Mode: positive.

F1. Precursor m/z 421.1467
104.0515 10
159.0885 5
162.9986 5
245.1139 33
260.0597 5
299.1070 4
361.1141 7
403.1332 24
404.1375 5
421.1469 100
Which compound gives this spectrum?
Ion formula probably C19H26NaO9+.

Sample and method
Organism or sample type: Homo sapiens
Acquired on: 6545 Q-TOF LC/MS
Study: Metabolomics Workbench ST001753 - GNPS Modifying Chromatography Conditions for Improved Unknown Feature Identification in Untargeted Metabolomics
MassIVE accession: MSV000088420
